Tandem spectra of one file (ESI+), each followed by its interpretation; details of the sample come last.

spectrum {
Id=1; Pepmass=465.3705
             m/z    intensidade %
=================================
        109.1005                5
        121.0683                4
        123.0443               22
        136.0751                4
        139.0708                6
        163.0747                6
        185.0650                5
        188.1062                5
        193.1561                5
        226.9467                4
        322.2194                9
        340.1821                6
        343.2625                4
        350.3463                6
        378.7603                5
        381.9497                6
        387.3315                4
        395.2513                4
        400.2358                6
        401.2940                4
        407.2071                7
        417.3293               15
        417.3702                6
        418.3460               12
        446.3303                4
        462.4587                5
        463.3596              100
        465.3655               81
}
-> Candidate ion formulas, none certain: C32H49O2+ (32% of fragment height). Low-mass fragments fit 123.0443 C7H7O2+, 109.1005 C8H13+. tR 11.6 min.

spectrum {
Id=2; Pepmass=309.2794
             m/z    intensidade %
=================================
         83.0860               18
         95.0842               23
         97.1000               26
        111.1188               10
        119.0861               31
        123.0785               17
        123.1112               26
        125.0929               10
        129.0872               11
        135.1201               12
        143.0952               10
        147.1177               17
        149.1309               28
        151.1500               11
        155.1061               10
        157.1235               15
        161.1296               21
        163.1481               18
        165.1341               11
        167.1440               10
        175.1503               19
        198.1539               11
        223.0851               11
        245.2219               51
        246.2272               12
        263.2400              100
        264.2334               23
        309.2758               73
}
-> Low-mass fragments fit 167.1440 C11H19O+, 163.1481 C12H19+, 83.0860 C6H11+. tR 11.6 min.

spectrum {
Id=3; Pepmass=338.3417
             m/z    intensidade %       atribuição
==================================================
         81.0683                2
         83.0844                4
         85.1012                1         C6H13+
         97.0649                1         C6H9O+
         97.1013                4         C7H13+
        111.0795                2        C7H11O+
        111.1185                2
        114.0907                1       C6H12NO+
        121.1019                3         C9H13+
        123.1165                2         C9H15+
        125.0965                2        C8H13O+
        128.1080                2       C7H14NO+
        135.1185                3
        142.1236                2       C8H16NO+
        149.1312                2
        156.1406                1
        163.1496                2
        184.1705                1      C11H22NO+
        198.1857                1      C12H24NO+
        226.2151                1
        240.2353                1
        254.2472                3 C16H32NO+ loss of C6H12
        282.2839                1
        303.3089                2
        320.3355                1
        321.3149               14 C22H41O+ loss of NH3
        322.3177                2
        338.3420              100 C22H44NO+ precursor
}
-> Probably FA 22:1 amide, C22H43NO, as [M+H]+. A better scan would help confirm this. tR 11.5 min.

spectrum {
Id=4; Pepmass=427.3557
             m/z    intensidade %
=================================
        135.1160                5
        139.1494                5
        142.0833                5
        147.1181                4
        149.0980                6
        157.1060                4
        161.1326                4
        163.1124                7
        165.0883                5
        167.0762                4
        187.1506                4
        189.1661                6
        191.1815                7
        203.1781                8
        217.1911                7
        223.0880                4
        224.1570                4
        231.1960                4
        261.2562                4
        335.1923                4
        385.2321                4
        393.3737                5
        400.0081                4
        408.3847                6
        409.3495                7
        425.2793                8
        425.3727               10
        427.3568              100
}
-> Tentative composition C29H47O2+. A better scan would help confirm this. tR 11.6 min.

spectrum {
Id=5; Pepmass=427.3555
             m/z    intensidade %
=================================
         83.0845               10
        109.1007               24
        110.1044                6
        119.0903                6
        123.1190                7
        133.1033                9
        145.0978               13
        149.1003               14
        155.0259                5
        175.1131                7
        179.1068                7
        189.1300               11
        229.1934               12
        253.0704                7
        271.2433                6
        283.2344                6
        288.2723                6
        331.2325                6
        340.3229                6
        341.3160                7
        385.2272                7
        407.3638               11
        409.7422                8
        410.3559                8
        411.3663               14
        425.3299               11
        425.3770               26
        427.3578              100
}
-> Tentative composition C29H47O2+. A better scan would help confirm this. tR 11.6 min.

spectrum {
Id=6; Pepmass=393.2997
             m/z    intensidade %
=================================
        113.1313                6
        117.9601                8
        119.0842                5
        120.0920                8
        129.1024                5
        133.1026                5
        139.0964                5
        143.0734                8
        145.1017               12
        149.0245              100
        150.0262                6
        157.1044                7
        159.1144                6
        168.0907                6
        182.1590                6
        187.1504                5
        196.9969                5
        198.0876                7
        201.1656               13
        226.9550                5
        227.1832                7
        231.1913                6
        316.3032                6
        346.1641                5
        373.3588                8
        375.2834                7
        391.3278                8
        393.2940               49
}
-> Tentative composition C24H41O4+. tR 11.7 min.

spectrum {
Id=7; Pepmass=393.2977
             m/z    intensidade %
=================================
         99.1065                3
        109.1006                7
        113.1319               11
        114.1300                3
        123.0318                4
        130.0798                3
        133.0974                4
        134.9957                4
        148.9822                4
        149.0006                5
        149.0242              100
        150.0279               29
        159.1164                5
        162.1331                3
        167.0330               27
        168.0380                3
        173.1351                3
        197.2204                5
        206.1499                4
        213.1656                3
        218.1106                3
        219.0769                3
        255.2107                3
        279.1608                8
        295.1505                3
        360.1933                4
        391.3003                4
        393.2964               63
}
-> Low-mass fragments fit 159.1164 C12H15+, 113.1319 C8H17+, 109.1006 C8H13+. tR 11.6 min.

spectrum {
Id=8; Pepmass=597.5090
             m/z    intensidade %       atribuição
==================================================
         95.0839                2
         97.1003                7         C7H13+
        109.1000                3
        111.1138                4
        121.1041                2
        123.1163                2
        135.1167                3
        137.1332                3
        139.1120                4
        151.1115                3
        151.1505                5
        153.1273                6       C10H17O+
        161.1305                4
        165.1274                2
        217.1953               17        C16H25+
        235.2045               15       C16H27O+
        236.2084                3
        253.2177               17      C16H29O2+
        281.2467                8      C18H33O2+
        299.2585              100      C18H35O3+
        300.2623               15
        301.2653                4
        594.4872                3
        595.4767                2
        597.5059                8 C36H69O6+ precursor
}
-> Tentative composition C36H69O6+. tR 11.6 min.

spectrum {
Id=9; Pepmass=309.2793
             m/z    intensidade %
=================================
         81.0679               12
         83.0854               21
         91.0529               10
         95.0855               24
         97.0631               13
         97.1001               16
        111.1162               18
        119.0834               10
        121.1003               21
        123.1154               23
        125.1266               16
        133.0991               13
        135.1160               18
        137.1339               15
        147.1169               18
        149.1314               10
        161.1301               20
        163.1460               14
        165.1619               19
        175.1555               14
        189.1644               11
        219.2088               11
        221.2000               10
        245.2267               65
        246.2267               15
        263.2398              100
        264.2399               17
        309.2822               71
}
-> Low-mass fragments fit 121.1003 C9H13+, 111.1162 C8H15+, 95.0855 C7H11+, 83.0854 C6H11+. tR 11.7 min.

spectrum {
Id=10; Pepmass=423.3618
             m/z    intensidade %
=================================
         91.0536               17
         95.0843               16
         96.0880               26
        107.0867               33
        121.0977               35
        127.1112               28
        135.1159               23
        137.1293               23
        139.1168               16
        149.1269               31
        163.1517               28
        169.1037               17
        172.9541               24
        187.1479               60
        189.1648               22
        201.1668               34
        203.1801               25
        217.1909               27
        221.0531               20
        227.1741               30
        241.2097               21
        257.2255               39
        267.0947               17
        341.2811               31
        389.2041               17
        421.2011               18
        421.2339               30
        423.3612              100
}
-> Tentative composition C30H47O+. Much of the strong signal is not assigned to this ion. tR 11.5 min.

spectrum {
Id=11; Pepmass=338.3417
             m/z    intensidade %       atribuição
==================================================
         81.0689                2          C6H9+
         83.0845                3
         85.1000                1
         95.0843                2
         97.1001                4
        109.1023                2
        111.1175                2         C8H15+
        114.0905                3       C6H12NO+
        121.1005                2         C9H13+
        125.0955                1        C8H13O+
        128.1080                1       C7H14NO+
        135.1174                2        C10H15+
        137.1325                1        C10H17+
        142.1230                2       C8H16NO+
        149.1312                2
        153.1287                1
        156.1424                1
        170.1541                1      C10H20NO+
        177.1608                1
        191.1817                1
        212.2005                2      C13H26NO+
        240.2351                1
        254.2469                1 C16H32NO+ loss of C6H12
        268.2626                1 C17H34NO+ loss of C5H10
        303.3040                3 C22H39+ loss of H2O + NH3
        321.3149               10 C22H41O+ loss of NH3
        322.3176                2
        338.3417              100 C22H44NO+ precursor
}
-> Tentatively the lipid FA 22:1 amide (C22H43NO, [M+H]+). A better scan would help confirm this. tR 11.5 min.

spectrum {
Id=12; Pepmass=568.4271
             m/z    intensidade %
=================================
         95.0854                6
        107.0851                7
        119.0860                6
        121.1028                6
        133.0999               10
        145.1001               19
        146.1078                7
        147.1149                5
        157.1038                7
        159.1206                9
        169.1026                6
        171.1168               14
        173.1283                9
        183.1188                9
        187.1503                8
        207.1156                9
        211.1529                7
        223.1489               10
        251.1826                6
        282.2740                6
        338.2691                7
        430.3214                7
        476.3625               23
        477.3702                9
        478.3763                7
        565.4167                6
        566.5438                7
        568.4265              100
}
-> Low-mass fragments fit 171.1168 C13H15+, 119.0860 C9H11+, 107.0851 C8H11+, 95.0854 C7H11+. tR 11.5 min.

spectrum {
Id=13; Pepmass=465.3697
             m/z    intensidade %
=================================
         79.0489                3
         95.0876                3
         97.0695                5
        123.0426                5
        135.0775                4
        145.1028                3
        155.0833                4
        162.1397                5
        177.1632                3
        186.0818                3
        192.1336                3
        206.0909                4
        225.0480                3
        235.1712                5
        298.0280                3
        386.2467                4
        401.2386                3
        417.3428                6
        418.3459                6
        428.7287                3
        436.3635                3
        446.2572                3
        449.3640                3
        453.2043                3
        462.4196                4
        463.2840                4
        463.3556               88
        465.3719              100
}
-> Tentative composition C30H50NaO2+. tR 11.6 min.

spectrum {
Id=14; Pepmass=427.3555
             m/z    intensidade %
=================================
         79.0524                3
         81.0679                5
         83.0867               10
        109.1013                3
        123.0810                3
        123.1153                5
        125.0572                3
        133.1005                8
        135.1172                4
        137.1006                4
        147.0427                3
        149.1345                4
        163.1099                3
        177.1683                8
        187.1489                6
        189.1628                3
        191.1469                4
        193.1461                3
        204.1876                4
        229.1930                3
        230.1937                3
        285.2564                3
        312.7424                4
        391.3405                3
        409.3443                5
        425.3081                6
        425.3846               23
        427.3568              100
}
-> Tentative composition C29H47O2+. tR 11.5 min.

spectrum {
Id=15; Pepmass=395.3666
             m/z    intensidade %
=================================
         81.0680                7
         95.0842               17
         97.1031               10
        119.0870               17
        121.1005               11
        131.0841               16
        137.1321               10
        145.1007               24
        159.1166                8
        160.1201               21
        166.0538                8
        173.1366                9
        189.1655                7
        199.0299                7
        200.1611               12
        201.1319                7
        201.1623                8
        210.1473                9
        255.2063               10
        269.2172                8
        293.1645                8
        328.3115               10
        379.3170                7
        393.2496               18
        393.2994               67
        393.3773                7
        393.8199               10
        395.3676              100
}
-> Tentative composition C29H47+. A better scan would help confirm this. tR 11.5 min.

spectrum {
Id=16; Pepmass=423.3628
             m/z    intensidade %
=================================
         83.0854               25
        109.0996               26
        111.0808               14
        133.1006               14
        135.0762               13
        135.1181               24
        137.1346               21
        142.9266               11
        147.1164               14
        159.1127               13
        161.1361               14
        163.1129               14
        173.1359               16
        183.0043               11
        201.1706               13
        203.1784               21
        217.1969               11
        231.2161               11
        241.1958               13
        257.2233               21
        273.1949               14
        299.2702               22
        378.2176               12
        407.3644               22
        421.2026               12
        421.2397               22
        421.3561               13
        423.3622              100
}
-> Tentative composition C30H47O+. A better scan would help confirm this. tR 11.5 min.

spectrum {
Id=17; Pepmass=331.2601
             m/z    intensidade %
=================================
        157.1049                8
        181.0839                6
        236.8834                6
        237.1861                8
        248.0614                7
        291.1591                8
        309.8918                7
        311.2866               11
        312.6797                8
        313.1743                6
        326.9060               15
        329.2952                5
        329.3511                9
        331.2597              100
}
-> The ion is C20H36NaO2+. Another ion of the same compound would help confirm this. tR 11.7 min.

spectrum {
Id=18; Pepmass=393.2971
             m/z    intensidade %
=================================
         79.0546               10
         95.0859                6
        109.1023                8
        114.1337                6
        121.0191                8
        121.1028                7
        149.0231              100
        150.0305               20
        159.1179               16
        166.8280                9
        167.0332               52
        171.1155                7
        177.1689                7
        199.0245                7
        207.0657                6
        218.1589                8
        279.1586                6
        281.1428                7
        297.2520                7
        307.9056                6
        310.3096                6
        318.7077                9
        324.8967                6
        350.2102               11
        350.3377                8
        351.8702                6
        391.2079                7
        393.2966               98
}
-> Tentative composition C22H42NaO4+. tR 11.6 min.

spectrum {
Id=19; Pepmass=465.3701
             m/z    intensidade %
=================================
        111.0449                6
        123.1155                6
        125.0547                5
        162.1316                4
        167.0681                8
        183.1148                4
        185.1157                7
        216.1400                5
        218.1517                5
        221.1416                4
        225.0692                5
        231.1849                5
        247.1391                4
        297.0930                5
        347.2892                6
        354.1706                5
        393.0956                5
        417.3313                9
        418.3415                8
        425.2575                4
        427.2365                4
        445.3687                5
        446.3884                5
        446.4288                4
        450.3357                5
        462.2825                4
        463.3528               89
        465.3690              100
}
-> Tentative composition C30H50NaO2+. Another ion of the same compound would help confirm this. tR 11.6 min.

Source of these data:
Organism: Mus musculus
Mass spectrometer: maXis
Sample: antibiotics: none; time: 2-3 months; treatment: normal chow diet; extract: ethanol-water (9:1); material: feces; method: reverse phase C18, ESI positive, maXis Impact HD; health: TGFbrko; strain: FVB
Study: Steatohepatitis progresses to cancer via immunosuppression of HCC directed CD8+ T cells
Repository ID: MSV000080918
